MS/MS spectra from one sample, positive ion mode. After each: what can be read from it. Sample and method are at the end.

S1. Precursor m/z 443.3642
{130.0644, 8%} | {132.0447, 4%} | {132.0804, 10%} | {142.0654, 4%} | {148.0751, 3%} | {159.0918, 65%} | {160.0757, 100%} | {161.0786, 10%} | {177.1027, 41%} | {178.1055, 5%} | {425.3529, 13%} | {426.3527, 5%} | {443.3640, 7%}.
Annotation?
[M+H]+ of C28H46N2O2; a weak lead is C18 0 N-Acyl Serotonin, CCCCCCCCCCCCCCCCCC(=O)NCCc1c[nH]c2ccc(O)cc12 or something close to it. Class: Indoles and derivatives. (p = 0.63). Elutes at 9.5 min.
Candidates for C28H46N2O2 [M+H]+, with the chance of each: C18 0 N-Acyl Serotonin, CCCCCCCCCCCCCCCCCC(=O)NCCc1c[nH]c2ccc(O)cc12 63% | something else 37%

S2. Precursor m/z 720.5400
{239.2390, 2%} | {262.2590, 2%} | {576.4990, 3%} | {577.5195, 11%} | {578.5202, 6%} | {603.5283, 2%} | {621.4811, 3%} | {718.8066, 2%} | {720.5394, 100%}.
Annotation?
Composition C40H75NNaO8+; not identified further. Another ion of the same compound would help confirm this. Elutes at 10.2 min.

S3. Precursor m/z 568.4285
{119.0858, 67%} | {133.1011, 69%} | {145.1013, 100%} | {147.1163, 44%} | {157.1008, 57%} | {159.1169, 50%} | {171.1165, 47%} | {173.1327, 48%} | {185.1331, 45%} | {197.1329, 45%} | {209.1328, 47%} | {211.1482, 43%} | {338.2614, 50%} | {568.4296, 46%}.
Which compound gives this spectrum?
Ranked ion formulas (unconfirmed): C36H59NO2P+, score 0.10. Fragments with one fitting formula: 159.1169 C12H15+, 157.1008 C12H13+, 145.1013 C11H13+, 133.1011 C10H13+, 119.0858 C9H11+. Elutes at 9.7 min.

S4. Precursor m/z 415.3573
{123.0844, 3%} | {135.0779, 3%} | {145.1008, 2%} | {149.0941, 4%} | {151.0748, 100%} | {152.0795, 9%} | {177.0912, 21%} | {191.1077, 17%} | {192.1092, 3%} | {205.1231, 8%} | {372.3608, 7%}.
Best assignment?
Ion formula probably C28H47O2+. Class: Prenol lipids. (p = 0.87). Elutes at 10.3 min.
Candidates for C28H46O2 [M+H]+, with the chance of each: CC(C)=CCCC(C)CCCC(C)CCCC1(C)CCc2cc(O)c(C)c(C)c2O1 28% | CC(C)=CCCC(C)CCCC(C)CCCC1(C)CCc2c(C)c(O)cc(C)c2O1 13% | something else 59%

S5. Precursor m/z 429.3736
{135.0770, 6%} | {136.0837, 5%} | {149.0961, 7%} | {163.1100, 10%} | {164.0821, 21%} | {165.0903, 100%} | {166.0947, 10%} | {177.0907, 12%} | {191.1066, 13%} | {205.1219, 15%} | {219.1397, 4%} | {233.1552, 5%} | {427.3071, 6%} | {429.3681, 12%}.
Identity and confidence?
Likely formula C29H48O2 ([M+H]+, ion C29H49O2+). Class: Prenol lipids. (p = 0.73). Elutes at 11.2 min.
Candidates for C29H48O2 [M+H]+, with the chance of each: C=C(C)CCCC(C)CCCC(C)CCCC1(C)CCc2c(C)c(O)c(C)c(C)c2O1 30% | C=C(C)C(CCC(C)CCCC(C)C)CCC1(C)CCc2c(C)c(O)c(C)c(C)c2O1 3% | something else 67%

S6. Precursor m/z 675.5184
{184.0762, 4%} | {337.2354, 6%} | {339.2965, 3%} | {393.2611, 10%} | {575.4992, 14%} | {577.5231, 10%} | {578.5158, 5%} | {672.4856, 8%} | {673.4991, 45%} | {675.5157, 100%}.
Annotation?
Composition C39H72NaO7+; not identified further. Elutes at 10.5 min.

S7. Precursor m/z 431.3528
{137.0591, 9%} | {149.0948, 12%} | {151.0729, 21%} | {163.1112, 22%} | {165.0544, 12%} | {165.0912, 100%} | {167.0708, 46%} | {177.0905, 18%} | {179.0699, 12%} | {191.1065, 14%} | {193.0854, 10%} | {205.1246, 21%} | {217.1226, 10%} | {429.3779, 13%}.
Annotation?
Ion formula probably C28H47O3+. This scan alone may not settle the call. (p = 0.70). Elutes at 10.8 min.
Candidates for C28H46O3 [M+H]+, with the chance of each: CC1=C(C)C2=C(CCC(C)(CCCC(C)CCCC(C)CCCC(C)C)O2)C(=O)C1=O 7% | CC(=CCC1=C(O)C(C)=C(C)C(=O)C1=O)CCCC(C)CCCC(C)CCCC(C)C 4% | Cc1c(O)cc2c(c1C)OC(C)(CCCC(C)CCCC(C)CCCC(C)C)CC2=O 3% | something else 86%

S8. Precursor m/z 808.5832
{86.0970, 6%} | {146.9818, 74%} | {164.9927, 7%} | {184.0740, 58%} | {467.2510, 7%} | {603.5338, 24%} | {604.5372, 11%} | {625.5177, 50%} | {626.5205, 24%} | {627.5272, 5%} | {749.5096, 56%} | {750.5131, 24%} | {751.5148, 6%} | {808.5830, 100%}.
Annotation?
Composition C44H84NNaO8P+; not identified further. Class: Glycerophospholipids. This scan alone may not settle the call. (p = 0.92). Elutes at 9.6 min.

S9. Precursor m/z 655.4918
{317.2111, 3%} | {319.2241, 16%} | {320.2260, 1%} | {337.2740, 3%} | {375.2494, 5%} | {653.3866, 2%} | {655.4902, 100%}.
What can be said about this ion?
Likely formula C39H68O6 ([M+Na]+, ion C39H68NaO6+). (p = 0.77). Elutes at 10.9 min.

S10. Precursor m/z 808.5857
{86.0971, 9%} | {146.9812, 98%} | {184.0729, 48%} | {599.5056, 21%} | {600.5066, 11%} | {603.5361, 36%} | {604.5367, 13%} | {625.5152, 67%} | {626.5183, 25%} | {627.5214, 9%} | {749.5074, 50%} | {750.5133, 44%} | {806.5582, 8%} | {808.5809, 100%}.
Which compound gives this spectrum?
Composition C44H84NNaO8P+; not identified further. Class: Glycerophospholipids. (p = 0.95). Elutes at 10.8 min.

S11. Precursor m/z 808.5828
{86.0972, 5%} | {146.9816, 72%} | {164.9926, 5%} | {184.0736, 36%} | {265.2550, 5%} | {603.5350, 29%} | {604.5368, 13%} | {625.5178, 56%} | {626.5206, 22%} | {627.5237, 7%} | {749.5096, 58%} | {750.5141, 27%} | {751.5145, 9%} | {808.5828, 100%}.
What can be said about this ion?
Likely formula C44H84NO8P ([M+Na]+, ion C44H84NNaO8P+). Class: Glycerophospholipids. (p = 0.71). Elutes at 10.1 min.

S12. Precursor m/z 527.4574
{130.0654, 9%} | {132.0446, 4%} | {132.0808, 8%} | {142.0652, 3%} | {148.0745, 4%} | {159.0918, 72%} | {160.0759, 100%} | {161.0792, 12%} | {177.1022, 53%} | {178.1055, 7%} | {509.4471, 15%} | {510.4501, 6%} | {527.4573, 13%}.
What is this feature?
[M+H]+ of C34H58N2O2; probably N-lignoceroyl-5-hydroxytryptamide, CCCCCCCCCCCCCCCCCCCCCCCC(=O)NCCc1c[nH]c2ccc(O)cc12 or a near isomer. Class: Indoles and derivatives. (p = 0.79). Elutes at 11.2 min.
Candidates for C34H58N2O2 [M+H]+, with the chance of each: N-lignoceroyl-5-hydroxytryptamide, CCCCCCCCCCCCCCCCCCCCCCCC(=O)NCCc1c[nH]c2ccc(O)cc12 79% | something else 21%

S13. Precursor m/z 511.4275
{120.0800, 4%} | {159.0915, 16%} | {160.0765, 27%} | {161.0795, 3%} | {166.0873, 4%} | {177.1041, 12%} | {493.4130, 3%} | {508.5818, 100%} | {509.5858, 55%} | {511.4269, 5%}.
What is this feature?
Likely formula C33H54N2O2 ([M+H]+, ion C33H55N2O2+). Much of the strong signal is not assigned to this ion. Elutes at 10.5 min.

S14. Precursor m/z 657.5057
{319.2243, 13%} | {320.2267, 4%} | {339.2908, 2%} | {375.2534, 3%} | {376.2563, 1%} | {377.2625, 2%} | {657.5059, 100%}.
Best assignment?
Ion formula probably C39H70NaO6+. Elutes at 11.2 min.

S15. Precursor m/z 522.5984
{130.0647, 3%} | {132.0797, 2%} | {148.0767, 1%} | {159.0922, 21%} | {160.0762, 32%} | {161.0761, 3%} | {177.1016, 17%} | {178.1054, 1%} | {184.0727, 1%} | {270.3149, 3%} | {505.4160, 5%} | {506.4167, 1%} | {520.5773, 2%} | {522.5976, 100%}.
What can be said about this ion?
Ion formula probably C36H76N+. This scan alone may not settle the call. Elutes at 10.3 min.

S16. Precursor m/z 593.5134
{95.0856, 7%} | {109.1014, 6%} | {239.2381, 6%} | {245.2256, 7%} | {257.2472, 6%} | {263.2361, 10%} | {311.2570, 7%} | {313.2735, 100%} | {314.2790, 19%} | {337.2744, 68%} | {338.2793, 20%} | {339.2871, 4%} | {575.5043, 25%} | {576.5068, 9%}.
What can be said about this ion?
Ion formula probably C37H69O5+. Elutes at 10.6 min.

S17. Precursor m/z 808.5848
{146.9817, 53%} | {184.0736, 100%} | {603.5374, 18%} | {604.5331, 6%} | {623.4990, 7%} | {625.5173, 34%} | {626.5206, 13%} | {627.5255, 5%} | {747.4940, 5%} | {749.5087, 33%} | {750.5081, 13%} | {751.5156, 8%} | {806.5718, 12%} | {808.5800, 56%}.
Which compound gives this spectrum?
Ion formula probably C44H84NNaO8P+. Class: Glycerophospholipids. This scan alone may not settle the call. (p = 0.83). Elutes at 9.5 min.

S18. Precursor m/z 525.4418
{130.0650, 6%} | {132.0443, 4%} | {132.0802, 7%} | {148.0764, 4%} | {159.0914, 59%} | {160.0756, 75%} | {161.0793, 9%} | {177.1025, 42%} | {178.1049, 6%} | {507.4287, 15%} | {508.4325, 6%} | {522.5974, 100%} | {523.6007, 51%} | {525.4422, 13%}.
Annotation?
Likely formula C34H56N2O2 ([M+H]+, ion C34H57N2O2+). Class: Indoles and derivatives. (p = 0.96). Elutes at 10.6 min.

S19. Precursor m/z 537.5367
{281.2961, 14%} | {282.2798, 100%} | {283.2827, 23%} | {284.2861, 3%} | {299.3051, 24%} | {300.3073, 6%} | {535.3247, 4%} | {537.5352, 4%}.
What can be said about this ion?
[M+H]+ of C34H68N2O2; a weak lead is N-[2-(hexadecanoylamino)ethyl]hexadecanamide, CCCCCCCCCCCCCCCC(=O)NCCNC(=O)CCCCCCCCCCCCCCC or something close to it. Class: Fatty Acyls. (p = 0.68). Elutes at 11.9 min.
Candidates for C34H68N2O2 [M+H]+, with the chance of each: N-[2-(hexadecanoylamino)ethyl]hexadecanamide, CCCCCCCCCCCCCCCC(=O)NCCNC(=O)CCCCCCCCCCCCCCC 68% | something else 32%

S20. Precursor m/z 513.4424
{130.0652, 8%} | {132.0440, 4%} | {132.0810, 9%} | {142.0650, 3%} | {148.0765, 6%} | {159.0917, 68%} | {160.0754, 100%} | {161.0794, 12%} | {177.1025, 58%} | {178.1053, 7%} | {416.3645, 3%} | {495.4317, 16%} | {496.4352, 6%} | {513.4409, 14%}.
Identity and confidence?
[M+H]+ of C33H56N2O2; probably N-[2-(5-hydroxy-1H-indol-3-yl)ethyl]tricosanamide, CCCCCCCCCCCCCCCCCCCCCCC(=O)NCCc1c[nH]c2ccc(O)cc12 or a near isomer. Class: Indoles and derivatives. (p = 0.73). Elutes at 10.9 min.
Candidates for C33H56N2O2 [M+H]+, with the chance of each: N-[2-(5-hydroxy-1H-indol-3-yl)ethyl]tricosanamide, CCCCCCCCCCCCCCCCCCCCCCC(=O)NCCc1c[nH]c2ccc(O)cc12 73% | something else 27%

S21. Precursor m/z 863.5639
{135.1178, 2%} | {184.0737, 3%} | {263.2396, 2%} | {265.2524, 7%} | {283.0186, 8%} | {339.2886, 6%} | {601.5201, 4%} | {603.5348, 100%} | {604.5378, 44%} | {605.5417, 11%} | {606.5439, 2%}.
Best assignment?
Likely formula C45H83O13P ([M+H]+, ion C45H84O13P+). Class: Glycerophospholipids. (p = 0.82). Elutes at 9.3 min.

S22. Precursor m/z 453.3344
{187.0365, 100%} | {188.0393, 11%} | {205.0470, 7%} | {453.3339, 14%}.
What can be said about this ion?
Ion formula probably C28H46NaO3+. (p = 0.58). Elutes at 10.7 min.
Candidates for C28H46O3 [M+Na]+, with the chance of each: Cc1c(O)cc2c(c1C=O)OC(C)(CCCC(C)CCCC(C)CCCC(C)C)CC2 11% | Cc1cc(O)c(C=O)c2c1OC(C)(CCCC(C)CCCC(C)CCCC(C)C)CC2 10% | CC(=O)c1c(O)ccc2c1OC(C)(CCCC(C)CCCC(C)CCCC(C)C)CC2 6% | CC(=O)c1cc2c(cc1O)OC(C)(CCCC(C)CCCC(C)CCCC(C)C)CC2 4% | something else 69%

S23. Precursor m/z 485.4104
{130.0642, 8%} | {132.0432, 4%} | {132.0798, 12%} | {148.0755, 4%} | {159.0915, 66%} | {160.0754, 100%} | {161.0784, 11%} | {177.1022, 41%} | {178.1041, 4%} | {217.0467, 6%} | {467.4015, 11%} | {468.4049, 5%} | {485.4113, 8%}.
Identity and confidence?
[M+H]+ of C31H52N2O2; probably N-[2-(5-hydroxy-1H-indol-3-yl)ethyl]henicosanamide, CCCCCCCCCCCCCCCCCCCCC(=O)NCCc1c[nH]c2ccc(O)cc12 or a near isomer. Class: Indoles and derivatives. (p = 0.76). Elutes at 10.4 min.
Candidates for C31H52N2O2 [M+H]+, with the chance of each: N-[2-(5-hydroxy-1H-indol-3-yl)ethyl]henicosanamide, CCCCCCCCCCCCCCCCCCCCC(=O)NCCc1c[nH]c2ccc(O)cc12 76% | something else 24%

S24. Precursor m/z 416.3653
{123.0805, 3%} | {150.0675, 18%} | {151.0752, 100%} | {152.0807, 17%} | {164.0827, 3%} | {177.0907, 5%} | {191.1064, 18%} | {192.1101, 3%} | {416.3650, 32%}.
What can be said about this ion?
Ranked ion formulas (unconfirmed): C24H51NO2P+, score 0.14. Elutes at 10.9 min.

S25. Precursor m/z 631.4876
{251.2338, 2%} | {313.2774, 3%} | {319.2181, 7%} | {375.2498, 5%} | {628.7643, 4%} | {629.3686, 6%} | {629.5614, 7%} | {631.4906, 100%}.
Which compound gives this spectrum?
Composition C37H68NaO6+; not identified further. Elutes at 11.1 min.

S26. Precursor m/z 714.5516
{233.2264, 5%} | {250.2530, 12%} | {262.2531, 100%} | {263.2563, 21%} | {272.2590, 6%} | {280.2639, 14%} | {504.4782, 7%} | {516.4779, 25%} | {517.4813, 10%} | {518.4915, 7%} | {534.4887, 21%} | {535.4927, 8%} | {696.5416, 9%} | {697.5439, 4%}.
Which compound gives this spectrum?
Tentatively the lipid HexCer 34:2;O3 (C40H75NO9, [M+H]+). (p = 0.53). Elutes at 10.0 min.

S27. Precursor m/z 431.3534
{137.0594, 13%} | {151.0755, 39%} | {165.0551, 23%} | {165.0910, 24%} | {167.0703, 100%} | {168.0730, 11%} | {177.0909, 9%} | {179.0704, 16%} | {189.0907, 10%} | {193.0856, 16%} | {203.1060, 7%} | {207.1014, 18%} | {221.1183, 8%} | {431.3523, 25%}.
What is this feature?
Likely formula C28H46O3 ([M+H]+, ion C28H47O3+). (p = 0.72). Elutes at 10.7 min.
Candidates for C28H46O3 [M+H]+, with the chance of each: CC1=C(C)C2=C(CCC(C)(CCCC(C)CCCC(C)CCCC(C)C)O2)C(=O)C1=O 11% | CC(=CCC1=C(O)C(C)=C(C)C(=O)C1=O)CCCC(C)CCCC(C)CCCC(C)C 6% | Cc1c(O)cc2c(c1C)OC(C)(CCCC(C)CCCC(C)CCCC(C)C)CC2=O 5% | Cc1c(O)cc2c(c1C=O)OC(C)(CCCC(C)CCCC(C)CCCC(C)C)CC2 3% | something else 75%

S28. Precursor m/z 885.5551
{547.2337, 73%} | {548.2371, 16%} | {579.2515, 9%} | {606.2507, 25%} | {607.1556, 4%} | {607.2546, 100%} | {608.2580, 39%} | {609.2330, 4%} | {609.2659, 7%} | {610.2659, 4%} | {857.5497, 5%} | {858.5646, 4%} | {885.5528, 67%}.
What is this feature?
Likely formula C55H72N4O6 ([M+H]+, ion C55H73N4O6+). Class: Tetrapyrroles and derivatives. (p = 0.90). Elutes at 13.0 min.
Candidates for C55H72N4O6 [M+H]+, with the chance of each: C=CC1=C(C)C2=NC1=CC1=NC(=C(CC)C1=CO)C=c1[nH]c3c(c1C)C(=O)C(C(=O)OC)C=3C1=NC(=C2)C(C)C1CCC(=O)OCC=C(C)CCCC(C)CCCC(C)CCCC(C)C 30% | C=CC1=C(C)C2=NC1=CC1=NC(=CC3=NC4=C(C5=NC(=C2)C(C)C5CCC(=O)OCC=C(C)CCCC(C)CCCC(C)CCCC(C)C)C(O)(C(=O)OC)C(=O)C4=C3C)C(CC)=C1C 7% | C=CC1=C2C=C3N=C(C=c4[nH]c5c(c4C)C(=O)C(C(=O)OC)C=5C4=NC(=CC(=N2)C1=CO)C(C)C4CCC(=O)OCC=C(C)CCCC(C)CCCC(C)CCCC(C)C)C(CC)=C3C 4% | something else 59%

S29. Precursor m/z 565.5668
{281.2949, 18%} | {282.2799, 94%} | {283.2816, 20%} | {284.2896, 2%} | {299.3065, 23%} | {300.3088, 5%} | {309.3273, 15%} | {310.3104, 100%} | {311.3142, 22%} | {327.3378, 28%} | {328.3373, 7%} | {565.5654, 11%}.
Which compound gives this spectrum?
[M+H]+ of C36H72N2O2; probably N-[2-(hexadecanoylamino)ethyl]octadecanamide, CCCCCCCCCCCCCCCCCC(=O)NCCNC(=O)CCCCCCCCCCCCCCC or a near isomer. Class: Fatty Acyls. (p = 0.73). Elutes at 13.1 min.
Candidates for C36H72N2O2 [M+H]+, with the chance of each: N-[2-(hexadecanoylamino)ethyl]octadecanamide, CCCCCCCCCCCCCCCCCC(=O)NCCNC(=O)CCCCCCCCCCCCCCC 73% | something else 27%

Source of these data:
Source given for the study: food metagenome
MS platform: maXis
Preparation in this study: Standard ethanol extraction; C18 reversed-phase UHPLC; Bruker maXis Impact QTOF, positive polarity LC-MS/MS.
Study design: Global FoodOmics survey of grain, nut, seed and legume foods, each extracted with ethanol and profiled by untargeted LC-MS/MS. The runs compare food types; no intervention is applied.
This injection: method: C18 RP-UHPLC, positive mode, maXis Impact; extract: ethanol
Project: GFOP - Food - Plate11 grain nut
